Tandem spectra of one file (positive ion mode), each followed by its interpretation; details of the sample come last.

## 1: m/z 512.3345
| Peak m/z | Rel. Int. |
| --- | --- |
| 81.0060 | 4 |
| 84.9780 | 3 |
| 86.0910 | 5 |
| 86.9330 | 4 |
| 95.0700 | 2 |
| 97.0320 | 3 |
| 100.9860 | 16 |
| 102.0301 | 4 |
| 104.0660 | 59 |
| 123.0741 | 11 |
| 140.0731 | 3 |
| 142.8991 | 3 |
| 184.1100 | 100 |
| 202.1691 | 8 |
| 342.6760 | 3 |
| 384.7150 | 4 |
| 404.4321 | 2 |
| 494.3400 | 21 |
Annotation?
Tentatively the lipid LPC 16:0;O (C24H50NO8P, [M+H]+). A better scan would help confirm this. (p = 0.91). tR 609 s.

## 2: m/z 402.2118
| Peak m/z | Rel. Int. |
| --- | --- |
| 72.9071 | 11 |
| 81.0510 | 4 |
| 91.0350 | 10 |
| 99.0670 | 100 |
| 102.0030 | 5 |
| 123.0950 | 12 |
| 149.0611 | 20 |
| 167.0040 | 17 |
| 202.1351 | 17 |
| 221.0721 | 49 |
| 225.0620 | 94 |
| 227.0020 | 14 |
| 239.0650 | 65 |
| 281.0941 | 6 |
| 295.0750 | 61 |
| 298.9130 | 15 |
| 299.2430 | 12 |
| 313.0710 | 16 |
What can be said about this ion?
Reads as siloxane background ion. A better scan would help confirm this. (p = 0.93). tR 608 s.

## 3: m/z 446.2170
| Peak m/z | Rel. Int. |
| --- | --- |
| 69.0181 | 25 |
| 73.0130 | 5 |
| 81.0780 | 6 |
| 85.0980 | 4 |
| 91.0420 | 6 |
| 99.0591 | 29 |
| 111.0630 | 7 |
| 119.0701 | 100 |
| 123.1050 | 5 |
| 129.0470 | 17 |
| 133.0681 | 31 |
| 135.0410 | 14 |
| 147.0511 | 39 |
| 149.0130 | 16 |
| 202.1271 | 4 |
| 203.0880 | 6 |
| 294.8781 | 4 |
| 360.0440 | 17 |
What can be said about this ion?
Ion formula probably C24H32NO7+. A better scan would help confirm this. tR 609 s.

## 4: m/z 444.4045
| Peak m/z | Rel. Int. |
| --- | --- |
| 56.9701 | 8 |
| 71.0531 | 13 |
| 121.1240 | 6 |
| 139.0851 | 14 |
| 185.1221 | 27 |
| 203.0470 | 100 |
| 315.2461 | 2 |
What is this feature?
Ion formula probably C26H54NO4+. A better scan would help confirm this. Much of the strong signal is not assigned to this ion. tR 610 s.

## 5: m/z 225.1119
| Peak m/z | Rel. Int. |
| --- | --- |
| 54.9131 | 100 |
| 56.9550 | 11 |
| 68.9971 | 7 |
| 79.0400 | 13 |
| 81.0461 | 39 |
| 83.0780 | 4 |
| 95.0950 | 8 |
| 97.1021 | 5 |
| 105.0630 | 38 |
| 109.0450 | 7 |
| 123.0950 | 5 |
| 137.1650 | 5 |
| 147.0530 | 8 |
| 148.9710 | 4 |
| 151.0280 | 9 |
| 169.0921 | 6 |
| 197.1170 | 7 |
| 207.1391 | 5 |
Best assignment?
Composition C12H17O4+; not identified further. A better scan would help confirm this. tR 610 s.

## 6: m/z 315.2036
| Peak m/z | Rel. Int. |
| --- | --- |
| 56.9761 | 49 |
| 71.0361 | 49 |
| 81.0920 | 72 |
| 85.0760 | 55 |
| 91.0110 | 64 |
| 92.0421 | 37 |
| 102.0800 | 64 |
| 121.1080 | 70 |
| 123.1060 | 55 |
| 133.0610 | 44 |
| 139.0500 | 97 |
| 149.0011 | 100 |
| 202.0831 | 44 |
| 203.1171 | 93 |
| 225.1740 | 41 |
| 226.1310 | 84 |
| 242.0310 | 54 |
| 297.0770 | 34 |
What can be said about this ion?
No formula scored well. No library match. tR 610 s.

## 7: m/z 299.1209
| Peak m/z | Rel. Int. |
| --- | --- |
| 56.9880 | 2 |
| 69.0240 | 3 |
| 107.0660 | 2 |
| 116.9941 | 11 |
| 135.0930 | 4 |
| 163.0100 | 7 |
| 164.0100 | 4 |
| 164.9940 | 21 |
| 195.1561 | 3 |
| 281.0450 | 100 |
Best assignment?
Composition C17H19N2OS+; not identified further. A better scan would help confirm this. Much of the strong signal is not assigned to this ion. tR 609 s.

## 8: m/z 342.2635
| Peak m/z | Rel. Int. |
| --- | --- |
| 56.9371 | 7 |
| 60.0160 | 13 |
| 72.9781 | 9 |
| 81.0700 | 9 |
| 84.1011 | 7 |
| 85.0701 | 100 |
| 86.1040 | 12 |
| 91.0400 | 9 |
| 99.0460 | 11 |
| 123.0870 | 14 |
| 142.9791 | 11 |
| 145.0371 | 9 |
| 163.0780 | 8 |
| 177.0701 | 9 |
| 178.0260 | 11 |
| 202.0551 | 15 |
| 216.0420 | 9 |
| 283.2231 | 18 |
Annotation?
Composition C19H36NO4+; not identified further. A better scan would help confirm this. Much of the strong signal is not assigned to this ion. tR 609 s.

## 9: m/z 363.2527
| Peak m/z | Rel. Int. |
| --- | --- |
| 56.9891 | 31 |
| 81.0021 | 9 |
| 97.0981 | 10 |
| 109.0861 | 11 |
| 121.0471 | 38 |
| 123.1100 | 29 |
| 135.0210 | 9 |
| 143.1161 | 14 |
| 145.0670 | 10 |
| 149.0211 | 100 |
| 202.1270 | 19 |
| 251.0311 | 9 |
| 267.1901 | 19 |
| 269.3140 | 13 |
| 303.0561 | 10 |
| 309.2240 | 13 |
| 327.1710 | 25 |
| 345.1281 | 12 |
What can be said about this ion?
Ion formula probably C22H35O4+. Much of the strong signal is not assigned to this ion. tR 608 s.

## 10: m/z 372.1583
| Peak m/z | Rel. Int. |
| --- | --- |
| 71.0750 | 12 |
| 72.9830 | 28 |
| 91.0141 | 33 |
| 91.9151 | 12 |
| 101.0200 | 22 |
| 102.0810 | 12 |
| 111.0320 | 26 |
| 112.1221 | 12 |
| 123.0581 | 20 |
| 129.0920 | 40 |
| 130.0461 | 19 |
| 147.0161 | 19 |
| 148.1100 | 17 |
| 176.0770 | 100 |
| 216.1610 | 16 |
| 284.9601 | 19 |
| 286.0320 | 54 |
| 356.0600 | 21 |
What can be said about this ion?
Fragments: 111.0320 C2H8ClN2O+, 72.9830 C3H2Cl+. Ion formula probably C19H23ClN5O+. Much of the strong signal is not assigned to this ion. tR 610 s.

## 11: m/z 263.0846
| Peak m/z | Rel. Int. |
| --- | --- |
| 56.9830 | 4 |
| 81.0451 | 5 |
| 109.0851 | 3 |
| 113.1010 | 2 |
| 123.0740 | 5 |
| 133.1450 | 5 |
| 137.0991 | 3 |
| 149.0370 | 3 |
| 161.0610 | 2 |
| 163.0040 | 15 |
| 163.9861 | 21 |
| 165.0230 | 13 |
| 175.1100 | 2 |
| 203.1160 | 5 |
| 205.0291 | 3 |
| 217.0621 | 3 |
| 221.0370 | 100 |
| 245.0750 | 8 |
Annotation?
Precursor loses C3H6 to 221.0370. Assigned ions: 221.0370 C10H9N2O2S+, 81.0451 C4H5N2+. Ion formula probably C13H15N2O2S+. (p = 0.57). tR 610 s.

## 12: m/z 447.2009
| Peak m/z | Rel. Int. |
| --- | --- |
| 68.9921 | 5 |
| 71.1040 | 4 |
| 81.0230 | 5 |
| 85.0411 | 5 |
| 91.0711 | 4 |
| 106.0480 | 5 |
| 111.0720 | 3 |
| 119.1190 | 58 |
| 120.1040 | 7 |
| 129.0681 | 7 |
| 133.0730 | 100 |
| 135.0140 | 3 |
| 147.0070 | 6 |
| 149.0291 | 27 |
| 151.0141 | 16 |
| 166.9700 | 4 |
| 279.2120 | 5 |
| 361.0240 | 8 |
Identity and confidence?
Ion formula probably C24H31O8+. A better scan would help confirm this. Much of the strong signal is not assigned to this ion. tR 608 s.

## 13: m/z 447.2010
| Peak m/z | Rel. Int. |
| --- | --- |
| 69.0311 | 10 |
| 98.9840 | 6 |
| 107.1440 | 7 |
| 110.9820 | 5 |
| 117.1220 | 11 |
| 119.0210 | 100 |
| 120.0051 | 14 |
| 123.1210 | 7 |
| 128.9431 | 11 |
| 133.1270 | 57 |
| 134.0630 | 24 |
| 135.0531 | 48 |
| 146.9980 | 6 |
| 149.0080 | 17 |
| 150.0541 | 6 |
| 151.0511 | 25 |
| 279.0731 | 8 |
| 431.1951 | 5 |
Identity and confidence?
Ion formula probably C24H31O8+. A better scan would help confirm this. Much of the strong signal is not assigned to this ion. tR 609 s.

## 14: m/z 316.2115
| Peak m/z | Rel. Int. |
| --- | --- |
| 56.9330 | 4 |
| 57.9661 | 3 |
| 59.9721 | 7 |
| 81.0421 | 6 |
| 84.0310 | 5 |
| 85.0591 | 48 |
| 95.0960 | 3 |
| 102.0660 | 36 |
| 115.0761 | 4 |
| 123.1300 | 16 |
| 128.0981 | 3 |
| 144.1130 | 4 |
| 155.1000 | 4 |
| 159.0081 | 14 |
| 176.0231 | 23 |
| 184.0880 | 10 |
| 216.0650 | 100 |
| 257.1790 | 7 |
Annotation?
Composition C16H30NO5+; not identified further. A better scan would help confirm this. Much of the strong signal is not assigned to this ion. tR 609 s.

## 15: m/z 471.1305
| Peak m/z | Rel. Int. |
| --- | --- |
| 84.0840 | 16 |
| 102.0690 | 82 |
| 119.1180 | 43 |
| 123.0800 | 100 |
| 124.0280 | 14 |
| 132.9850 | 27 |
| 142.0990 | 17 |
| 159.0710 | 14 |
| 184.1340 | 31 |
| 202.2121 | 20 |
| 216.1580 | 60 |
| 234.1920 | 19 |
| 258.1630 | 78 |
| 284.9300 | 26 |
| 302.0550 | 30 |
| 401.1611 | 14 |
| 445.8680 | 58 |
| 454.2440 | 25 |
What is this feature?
No formula scored well. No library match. tR 610 s.

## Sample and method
Species: Homo sapiens
Mass spectrometer: Orbitrap Eclipse
Study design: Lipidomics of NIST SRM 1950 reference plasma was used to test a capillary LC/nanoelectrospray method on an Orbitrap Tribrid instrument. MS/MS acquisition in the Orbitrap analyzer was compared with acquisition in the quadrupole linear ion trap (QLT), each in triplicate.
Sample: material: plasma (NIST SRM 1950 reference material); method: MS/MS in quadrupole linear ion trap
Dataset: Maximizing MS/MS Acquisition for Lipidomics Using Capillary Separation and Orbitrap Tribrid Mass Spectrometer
Keywords: lipidomics, nanoLC, tribrid instrument
Accession: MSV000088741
